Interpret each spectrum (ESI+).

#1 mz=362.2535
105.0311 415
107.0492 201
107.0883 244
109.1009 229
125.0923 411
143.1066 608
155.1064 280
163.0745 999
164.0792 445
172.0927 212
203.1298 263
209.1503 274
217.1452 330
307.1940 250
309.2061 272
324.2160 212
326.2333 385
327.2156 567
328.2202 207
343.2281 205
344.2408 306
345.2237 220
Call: Best ion formula, uncertain: C18H36NO6+. This scan alone may not settle the call. Retention time: 3.8 min.

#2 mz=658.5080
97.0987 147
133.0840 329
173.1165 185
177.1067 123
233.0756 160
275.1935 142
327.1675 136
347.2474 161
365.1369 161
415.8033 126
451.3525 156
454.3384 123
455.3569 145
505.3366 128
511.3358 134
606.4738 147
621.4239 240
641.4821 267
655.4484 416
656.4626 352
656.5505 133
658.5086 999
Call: Best ion formula, uncertain: C33H72NO11+. This spectrum alone may not be enough to confirm it. Retention time: 7.7 min.

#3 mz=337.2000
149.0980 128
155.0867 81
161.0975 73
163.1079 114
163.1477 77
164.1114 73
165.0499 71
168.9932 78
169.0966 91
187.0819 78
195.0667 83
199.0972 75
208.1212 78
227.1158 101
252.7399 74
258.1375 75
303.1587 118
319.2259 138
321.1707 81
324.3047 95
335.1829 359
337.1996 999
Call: Fragments with one fitting formula: 163.1477 C12H19+. Retention time: 3.8 min.

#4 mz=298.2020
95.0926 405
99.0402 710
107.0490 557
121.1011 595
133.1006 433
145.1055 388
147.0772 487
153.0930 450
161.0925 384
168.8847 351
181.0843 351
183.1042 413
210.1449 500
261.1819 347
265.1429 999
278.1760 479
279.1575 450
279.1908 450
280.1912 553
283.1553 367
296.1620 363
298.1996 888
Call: Best ion formula, uncertain: C16H28NO4+. Much of the strong signal is not assigned to this ion. Retention time: 3.6 min.

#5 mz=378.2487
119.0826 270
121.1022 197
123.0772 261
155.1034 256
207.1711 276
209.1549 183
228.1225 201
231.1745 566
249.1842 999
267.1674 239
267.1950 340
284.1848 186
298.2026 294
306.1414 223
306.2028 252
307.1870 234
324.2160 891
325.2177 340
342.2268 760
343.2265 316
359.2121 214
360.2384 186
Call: Best ion formula, uncertain: C18H36NO7+. Retention time: 2.8 min.

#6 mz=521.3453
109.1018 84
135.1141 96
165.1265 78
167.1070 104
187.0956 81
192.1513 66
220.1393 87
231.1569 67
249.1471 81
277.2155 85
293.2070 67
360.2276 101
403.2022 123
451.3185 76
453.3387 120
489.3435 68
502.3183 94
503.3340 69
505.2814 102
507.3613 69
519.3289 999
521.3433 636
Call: Best ion formula, uncertain: C28H50NaO7+. Retention time: 4.8 min.

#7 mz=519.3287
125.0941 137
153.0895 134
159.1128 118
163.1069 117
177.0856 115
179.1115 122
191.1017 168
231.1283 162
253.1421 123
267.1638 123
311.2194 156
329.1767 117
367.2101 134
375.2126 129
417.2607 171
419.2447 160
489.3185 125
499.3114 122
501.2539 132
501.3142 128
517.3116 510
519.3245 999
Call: Precursor loses H2O to 501.3142. Fragments with one fitting formula: 163.1069 C6H15N2O3+. Tentative formulas, best first: C26H43N6O5+ 0.12. Retention time: 5.0 min.

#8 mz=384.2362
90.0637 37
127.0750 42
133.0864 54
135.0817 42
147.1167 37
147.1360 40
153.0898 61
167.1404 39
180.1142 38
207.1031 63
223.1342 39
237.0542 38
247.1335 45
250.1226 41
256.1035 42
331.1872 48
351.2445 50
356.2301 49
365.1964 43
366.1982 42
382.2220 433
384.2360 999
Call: Fragments with one fitting formula: 147.1167 C11H15+, 133.0864 C6H13O3+. Retention time: 3.3 min.

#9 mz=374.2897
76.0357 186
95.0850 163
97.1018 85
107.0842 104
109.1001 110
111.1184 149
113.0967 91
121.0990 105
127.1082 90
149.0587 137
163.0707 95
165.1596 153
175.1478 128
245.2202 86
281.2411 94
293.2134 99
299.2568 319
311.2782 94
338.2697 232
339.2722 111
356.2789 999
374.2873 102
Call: Best ion formula, uncertain: C20H40NO5+. (p = 0.86). Retention time: 5.0 min.
Peak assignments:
m/z 374.2873 C20H40NO5+ (precursor)
m/z 356.2789 C20H38NO4+ loss of H2O
m/z 299.2568 C18H35O3+ loss of C2H5NO2
m/z 175.1478 C13H19+
m/z 149.0587 C9H9O2+
m/z 109.1001 C8H13+
m/z 107.0842 C8H11+
m/z 95.0850 C7H11+

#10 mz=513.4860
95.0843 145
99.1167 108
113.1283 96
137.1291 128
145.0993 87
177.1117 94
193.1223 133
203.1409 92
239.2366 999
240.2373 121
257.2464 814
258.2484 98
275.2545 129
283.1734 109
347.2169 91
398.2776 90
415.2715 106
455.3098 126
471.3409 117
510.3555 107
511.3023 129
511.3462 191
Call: Best ion formula, uncertain: C32H65O4+. This scan alone may not settle the call. (p = 0.88). Retention time: 7.7 min.
Peak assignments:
m/z 257.2464 C16H33O2+
m/z 239.2366 C16H31O+
m/z 99.1167 C7H15+
m/z 95.0843 C7H11+

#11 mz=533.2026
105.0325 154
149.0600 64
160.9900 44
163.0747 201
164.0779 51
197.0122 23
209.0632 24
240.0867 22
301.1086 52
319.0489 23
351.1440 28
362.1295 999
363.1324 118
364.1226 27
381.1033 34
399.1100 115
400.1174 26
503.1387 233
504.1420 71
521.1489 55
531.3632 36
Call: Best ion formula, uncertain: C26H26FN8O4+. This spectrum alone may not be enough to confirm it. (p = 0.63). Retention time: 6.2 min.
Peak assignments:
m/z 163.0747 C10H11O2+
m/z 105.0325 C7H5O+
Ranked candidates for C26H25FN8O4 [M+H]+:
C#CCN(Cc1cc2c(=O)[nH]c(C)nc2cc1C)c1ccc(C(=O)NC(CCc2nn[nH]n2)C(=O)O)c(F)c1 43%
other 57%

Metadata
Species: Homo sapiens
Acquired on: maXis
Preparation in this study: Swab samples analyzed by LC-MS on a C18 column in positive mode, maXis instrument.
Method: C18 column, positive mode, maXis
Material: skin swab, ear
Title: Surferbiome London
